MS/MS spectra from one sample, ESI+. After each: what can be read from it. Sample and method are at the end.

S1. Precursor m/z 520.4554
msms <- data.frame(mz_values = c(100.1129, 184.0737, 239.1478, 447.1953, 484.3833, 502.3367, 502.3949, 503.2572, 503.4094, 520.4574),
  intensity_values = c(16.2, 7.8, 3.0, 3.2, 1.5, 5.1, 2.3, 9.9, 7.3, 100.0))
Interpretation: Fragments with one fitting formula: 100.1129 C6H14N+. Retention 2.1 min.

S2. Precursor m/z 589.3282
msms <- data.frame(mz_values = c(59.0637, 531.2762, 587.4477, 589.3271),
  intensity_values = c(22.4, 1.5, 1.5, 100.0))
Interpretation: Best ion formula, uncertain: C35H45N2O6+. This ion alone may not settle the call. Retention 2.2 min.

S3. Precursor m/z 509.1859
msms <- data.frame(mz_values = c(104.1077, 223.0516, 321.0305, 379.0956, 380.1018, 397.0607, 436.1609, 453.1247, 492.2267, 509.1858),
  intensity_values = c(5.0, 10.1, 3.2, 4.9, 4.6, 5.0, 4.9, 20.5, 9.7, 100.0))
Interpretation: Mass differences fit C4H8 to 453.1247. Fragments with one fitting formula: 104.1077 C5H14NO+. Often a marker: 104.1077 (choline); isomers are possible. Retention 2.1 min.

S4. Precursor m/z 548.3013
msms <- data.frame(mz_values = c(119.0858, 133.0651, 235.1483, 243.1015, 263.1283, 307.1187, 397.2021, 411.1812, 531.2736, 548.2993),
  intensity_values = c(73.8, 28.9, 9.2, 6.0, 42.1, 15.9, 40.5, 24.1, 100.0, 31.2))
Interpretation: C33H42NO6+; most likely C33H38O6 as [M+NH4]+. No structure assigned. (p = 0.89). Retention 2.1 min.
Peak formulas, by exact mass: 119.0858 C9H11+; 133.0651 C9H9O+; 235.1483 C18H19+; 243.1015 C15H15O3+; 263.1283 C15H19O4+; 307.1187 C16H19O6+; 397.2021 C24H29O5+ (C9H13NO lost); 411.1812 C24H27O6+ (C9H15N lost); 531.2736 C33H39O6+ (NH3 lost); 548.2993 C33H42NO6+ precursor

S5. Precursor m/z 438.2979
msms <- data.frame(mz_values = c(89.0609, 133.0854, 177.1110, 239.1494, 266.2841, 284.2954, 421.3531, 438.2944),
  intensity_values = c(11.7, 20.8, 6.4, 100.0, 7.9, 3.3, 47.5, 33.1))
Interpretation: Best ion formula, uncertain: C21H45NO6P+. Retention 2.0 min.

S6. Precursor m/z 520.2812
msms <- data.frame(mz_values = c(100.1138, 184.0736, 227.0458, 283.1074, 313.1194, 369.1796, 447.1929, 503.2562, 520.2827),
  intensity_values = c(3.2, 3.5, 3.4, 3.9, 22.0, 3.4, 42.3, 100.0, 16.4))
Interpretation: Mass differences fit NH3 to 503.2562. Ranked ion formulas (unconfirmed): C30H38N3O5+ (86% of fragment height); C25H43N3NaO5S+ (93% of fragment height). Assuming C30H38N3O5+: main product ions: 503.2562 C30H35N2O5+, 447.1929 C26H27N2O5+, 313.1194 C17H17N2O4+. Retention 2.0 min.

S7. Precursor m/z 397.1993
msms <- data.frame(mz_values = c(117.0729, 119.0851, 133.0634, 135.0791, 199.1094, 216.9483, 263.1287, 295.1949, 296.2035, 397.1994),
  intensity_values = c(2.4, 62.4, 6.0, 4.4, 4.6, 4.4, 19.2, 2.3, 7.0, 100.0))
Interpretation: Composition C24H29O5+; not identified further. This scan alone may not settle the call. (p = 0.90). Retention 2.1 min.
Ranked candidates for C24H30O6 [M+H-H2O]+: Dimethyldibenzylidene sorbitol, Cc1ccc(C2OC3COC(c4ccc(C)c(C)c4)OC3C(C(O)CO)O2)cc1C: 0.17; Cc1ccc(C)c(C2OC3COC(c4cc(C)ccc4C)OC3C(C(O)CO)O2)c1: 0.06; not listed: 0.77
Peak formulas, by exact mass: 119.0851 C9H11+; 263.1287 C15H19O4+ (C9H10O lost); 397.1994 C24H29O5+ precursor

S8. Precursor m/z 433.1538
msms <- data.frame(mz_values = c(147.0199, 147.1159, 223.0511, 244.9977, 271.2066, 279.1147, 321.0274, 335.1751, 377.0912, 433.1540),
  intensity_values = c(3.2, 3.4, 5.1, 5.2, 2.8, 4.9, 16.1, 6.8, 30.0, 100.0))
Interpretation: C24H27NaO4P+; most likely C24H27O4P as [M+Na]+. No structure assigned. This ion alone may not settle the call. (p = 0.79). Retention 2.1 min.
Peak formulas, by exact mass: 244.9977 C10H7NaO4P+ (C14H20 lost); 377.0912 C20H19NaO4P+ (C4H8 lost); 433.1540 C24H27NaO4P+ precursor

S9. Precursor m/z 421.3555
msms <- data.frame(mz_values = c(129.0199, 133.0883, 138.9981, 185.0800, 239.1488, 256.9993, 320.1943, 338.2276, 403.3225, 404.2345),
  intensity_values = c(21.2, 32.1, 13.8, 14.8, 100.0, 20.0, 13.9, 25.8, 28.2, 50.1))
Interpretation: No confident match or formula. Retention 2.0 min.

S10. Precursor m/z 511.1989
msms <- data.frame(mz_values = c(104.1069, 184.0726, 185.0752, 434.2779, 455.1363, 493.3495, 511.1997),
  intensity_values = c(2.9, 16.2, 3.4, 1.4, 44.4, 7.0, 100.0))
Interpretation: Mass differences fit C4H8 to 455.1363. Fragments with one fitting formula: 104.1069 C5H14NO+. Retention 2.1 min.

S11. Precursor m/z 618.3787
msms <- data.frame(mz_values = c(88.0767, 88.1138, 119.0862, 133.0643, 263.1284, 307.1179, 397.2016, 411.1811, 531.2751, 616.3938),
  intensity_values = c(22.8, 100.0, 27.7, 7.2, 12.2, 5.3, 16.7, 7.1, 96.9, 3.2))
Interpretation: Fragments with one fitting formula: 119.0862 C9H11+, 88.0767 C4H10NO+. Retention 2.0 min.

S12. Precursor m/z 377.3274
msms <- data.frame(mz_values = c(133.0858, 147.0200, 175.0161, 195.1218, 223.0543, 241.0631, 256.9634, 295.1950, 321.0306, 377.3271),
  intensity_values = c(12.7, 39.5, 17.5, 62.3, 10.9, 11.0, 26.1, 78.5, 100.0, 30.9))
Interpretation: Best ion formula, uncertain: C21H45O5+. Retention 2.1 min.

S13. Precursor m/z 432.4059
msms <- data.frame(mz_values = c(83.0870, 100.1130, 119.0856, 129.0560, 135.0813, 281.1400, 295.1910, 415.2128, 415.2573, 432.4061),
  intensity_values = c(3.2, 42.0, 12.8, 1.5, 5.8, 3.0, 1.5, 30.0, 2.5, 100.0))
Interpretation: Fragments with one fitting formula: 135.0813 C9H11O+, 119.0856 C9H11+, 100.1130 C6H14N+. Retention 2.2 min.

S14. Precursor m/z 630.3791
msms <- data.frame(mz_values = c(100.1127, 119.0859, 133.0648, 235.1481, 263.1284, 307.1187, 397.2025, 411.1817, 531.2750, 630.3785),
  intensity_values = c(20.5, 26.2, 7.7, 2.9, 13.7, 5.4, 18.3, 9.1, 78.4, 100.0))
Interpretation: Fragments with one fitting formula: 119.0859 C9H11+, 100.1127 C6H14N+. Ranked ion formulas (unconfirmed): C39H52NO6+ (92% of fragment height). Retention 2.0 min.

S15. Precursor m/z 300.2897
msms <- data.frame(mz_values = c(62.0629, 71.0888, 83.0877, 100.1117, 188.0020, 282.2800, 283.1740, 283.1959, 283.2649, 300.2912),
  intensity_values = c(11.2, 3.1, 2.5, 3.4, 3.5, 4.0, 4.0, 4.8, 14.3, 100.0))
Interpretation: Tentatively Palmitoylethanolamide, CCCCCCCCCCCCCCCC(=O)NCCO or a related isomer (C18H37NO2, [M+H]+). Retention 2.3 min.

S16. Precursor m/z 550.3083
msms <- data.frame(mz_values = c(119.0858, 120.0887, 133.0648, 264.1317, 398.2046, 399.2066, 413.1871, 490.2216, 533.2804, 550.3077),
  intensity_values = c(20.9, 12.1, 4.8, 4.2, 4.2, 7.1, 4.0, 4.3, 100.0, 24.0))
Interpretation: Best ion formula, uncertain: C33H42NO6+. The selected precursor is its M+2 isotope peak. (p = 0.71). Retention 2.1 min.

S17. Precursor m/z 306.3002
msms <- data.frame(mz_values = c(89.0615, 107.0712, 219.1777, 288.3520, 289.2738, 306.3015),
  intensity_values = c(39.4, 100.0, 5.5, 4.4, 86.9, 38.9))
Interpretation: Best ion formula, uncertain: C17H40NO3+. This ion alone may not settle the call. (p = 0.74). Retention 2.3 min.
Peak formulas, by exact mass: 107.0712 C4H11O3+ (C13H29N lost); 289.2738 C17H37O3+ (NH3 lost); 306.3015 C17H40NO3+ precursor

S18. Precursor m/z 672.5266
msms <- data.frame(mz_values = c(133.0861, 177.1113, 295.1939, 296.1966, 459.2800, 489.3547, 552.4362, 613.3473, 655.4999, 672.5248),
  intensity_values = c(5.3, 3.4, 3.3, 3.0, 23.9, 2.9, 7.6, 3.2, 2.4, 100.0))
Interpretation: C34H74NO11+; most likely C34H70O11 as [M+NH4]+. No structure assigned. Class: Organooxygen compounds. This scan alone may not settle the call. (p = 0.81). Retention 2.2 min.
Ranked candidates for C34H70O11 [M+NH4]+: CCCCCCCCCCCCCCOCCOCCOCCOCCOCCOCCOCCOCCOCCOCCO: 0.44; not listed: 0.56
Peak formulas, by exact mass: 133.0861 C6H13O3+; 295.1939 C20H25NO+•; 459.2800 C20H43O11+; 655.4999 C34H71O11+ (NH3 lost); 672.5248 C34H74NO11+ precursor

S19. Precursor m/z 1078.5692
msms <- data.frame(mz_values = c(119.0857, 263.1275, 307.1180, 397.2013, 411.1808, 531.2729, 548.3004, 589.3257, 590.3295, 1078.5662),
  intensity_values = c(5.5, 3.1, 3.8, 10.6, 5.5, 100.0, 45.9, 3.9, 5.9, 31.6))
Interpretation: Best ion formula, uncertain: C66H80NO12+. This ion alone may not settle the call. Much of the strong signal is not assigned to this ion. Retention 2.1 min.

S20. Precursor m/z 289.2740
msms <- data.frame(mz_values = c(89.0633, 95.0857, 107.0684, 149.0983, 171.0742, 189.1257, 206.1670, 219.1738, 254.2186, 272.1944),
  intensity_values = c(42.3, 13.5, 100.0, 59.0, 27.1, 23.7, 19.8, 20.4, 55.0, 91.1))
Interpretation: Best ion formula, uncertain: C17H37O3+. This scan alone may not settle the call. Retention 2.3 min.

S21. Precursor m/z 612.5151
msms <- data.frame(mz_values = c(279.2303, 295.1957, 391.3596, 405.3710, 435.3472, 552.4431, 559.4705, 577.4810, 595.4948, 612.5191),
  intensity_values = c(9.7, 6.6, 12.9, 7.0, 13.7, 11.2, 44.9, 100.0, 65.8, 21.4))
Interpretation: C36H70NO6+; most likely C36H66O6 as [M+NH4]+. No structure assigned. (p = 0.85). Retention 2.1 min.
Peak formulas, by exact mass: 391.3596 C26H47O2+; 559.4705 C36H63O4+ (2 H2O + NH3 lost); 577.4810 C36H65O5+ (H2O + NH3 lost); 595.4948 C36H67O6+ (NH3 lost); 612.5191 C36H70NO6+ precursor

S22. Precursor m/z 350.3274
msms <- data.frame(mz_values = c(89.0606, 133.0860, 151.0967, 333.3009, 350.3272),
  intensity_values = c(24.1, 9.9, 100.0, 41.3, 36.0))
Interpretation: Tentatively 2-[2-(2-tridecoxyethoxy)ethoxy]ethanol, CCCCCCCCCCCCCOCCOCCOCCO or a related isomer (C19H40O4, [M+NH4]+). Class: Organooxygen compounds. (p = 0.51). Retention 2.2 min.
Ranked candidates for C19H40O4 [M+NH4]+: 2-[2-(2-tridecoxyethoxy)ethoxy]ethanol, CCCCCCCCCCCCCOCCOCCOCCO: 0.51; not listed: 0.49
Peak formulas, by exact mass: 151.0967 C6H15O4+ (C13H29N lost); 333.3009 C19H41O4+ (NH3 lost); 350.3272 C19H44NO4+ precursor

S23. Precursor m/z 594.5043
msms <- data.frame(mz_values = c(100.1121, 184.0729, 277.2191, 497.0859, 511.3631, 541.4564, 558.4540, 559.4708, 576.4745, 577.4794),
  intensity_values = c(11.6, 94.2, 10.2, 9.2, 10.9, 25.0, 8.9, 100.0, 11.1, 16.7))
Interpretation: Mass differences fit NH3 to 577.4794. Fragments with one fitting formula: 100.1121 C6H14N+. Retention 2.0 min.

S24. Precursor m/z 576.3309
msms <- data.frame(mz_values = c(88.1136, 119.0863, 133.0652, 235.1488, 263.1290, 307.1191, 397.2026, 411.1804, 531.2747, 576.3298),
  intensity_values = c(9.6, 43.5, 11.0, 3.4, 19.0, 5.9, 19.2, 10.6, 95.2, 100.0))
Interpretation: Mass differences fit C2H7N to 531.2747. Fragments with one fitting formula: 119.0863 C9H11+. Ranked ion formulas (unconfirmed): C28H51NO9P+ (86% of fragment height); C35H46NO6+ (83% of fragment height). Retention 2.0 min.

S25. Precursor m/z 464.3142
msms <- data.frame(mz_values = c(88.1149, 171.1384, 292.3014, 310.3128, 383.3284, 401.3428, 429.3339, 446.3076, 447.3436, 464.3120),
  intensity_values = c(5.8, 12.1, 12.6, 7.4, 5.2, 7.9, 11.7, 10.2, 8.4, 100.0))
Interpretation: Composition C23H47NO6P+; not identified further. This scan alone may not settle the call. Retention 2.2 min.

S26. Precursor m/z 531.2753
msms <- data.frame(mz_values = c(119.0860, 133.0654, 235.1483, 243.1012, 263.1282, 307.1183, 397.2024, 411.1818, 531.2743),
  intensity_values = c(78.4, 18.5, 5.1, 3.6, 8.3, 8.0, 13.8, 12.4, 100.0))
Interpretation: Best ion formula, uncertain: C33H39O6+. This ion alone may not settle the call. (p = 0.87). Retention 2.1 min.
Peak formulas, by exact mass: 119.0860 C9H11+; 133.0654 C9H9O+; 235.1483 C18H19+; 243.1012 C15H15O3+; 263.1282 C15H19O4+; 307.1183 C16H19O6+; 397.2024 C24H29O5+ (C9H10O lost); 411.1818 C24H27O6+ (C9H12 lost); 531.2743 C33H39O6+ precursor

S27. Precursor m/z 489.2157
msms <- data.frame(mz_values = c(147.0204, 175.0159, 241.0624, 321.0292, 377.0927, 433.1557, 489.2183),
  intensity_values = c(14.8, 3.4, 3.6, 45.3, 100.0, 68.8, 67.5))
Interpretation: Best ion formula, uncertain: C23H39O7P2+. This ion alone may not settle the call. (p = 0.79). Retention 2.1 min.
Peak formulas, by exact mass: 147.0204 C5H8O3P+; 321.0292 C11H15O7P2+ (C12H24 lost); 377.0927 C15H23O7P2+ (C8H16 lost); 433.1557 C19H31O7P2+ (C4H8 lost); 489.2183 C23H39O7P2+ precursor

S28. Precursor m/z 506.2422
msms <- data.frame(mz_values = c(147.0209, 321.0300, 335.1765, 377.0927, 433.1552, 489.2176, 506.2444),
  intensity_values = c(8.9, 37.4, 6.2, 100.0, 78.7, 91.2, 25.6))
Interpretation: C23H42NO7P2+; most likely C23H38O7P2 as [M+NH4]+. No structure assigned. (p = 0.81). Retention 2.1 min.
Ranked candidates for C23H38O7P2 [M+NH4]+: CC(C)(C)c1cc(C(C)(C)C)c(OP2OCC3(CO2)COP(=O)(O)OC3)c(C(C)(C)C)c1 (in silico): 0.18; not listed: 0.82
Peak formulas, by exact mass: 147.0209 C5H8O3P+; 321.0300 C11H15O7P2+ (C12H27N lost); 377.0927 C15H23O7P2+ (C8H19N lost); 433.1552 C19H31O7P2+ (C4H11N lost); 489.2176 C23H39O7P2+ (NH3 lost); 506.2444 C23H42NO7P2+ precursor

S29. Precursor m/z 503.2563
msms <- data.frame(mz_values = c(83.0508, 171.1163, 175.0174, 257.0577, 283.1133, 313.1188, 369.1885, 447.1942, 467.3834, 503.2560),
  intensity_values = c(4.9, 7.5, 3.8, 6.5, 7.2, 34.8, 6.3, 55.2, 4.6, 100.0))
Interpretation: Mass differences fit C4H8 to 447.1942. Fragments with one fitting formula: 171.1163 C13H15+. Retention 2.0 min.

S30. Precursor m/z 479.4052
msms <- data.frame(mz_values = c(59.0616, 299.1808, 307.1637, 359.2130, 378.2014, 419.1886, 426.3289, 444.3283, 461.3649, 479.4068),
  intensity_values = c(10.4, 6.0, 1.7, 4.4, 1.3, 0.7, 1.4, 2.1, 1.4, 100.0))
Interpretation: Composition C25H55N2O6+; not identified further. This ion alone may not settle the call. Retention 2.1 min.

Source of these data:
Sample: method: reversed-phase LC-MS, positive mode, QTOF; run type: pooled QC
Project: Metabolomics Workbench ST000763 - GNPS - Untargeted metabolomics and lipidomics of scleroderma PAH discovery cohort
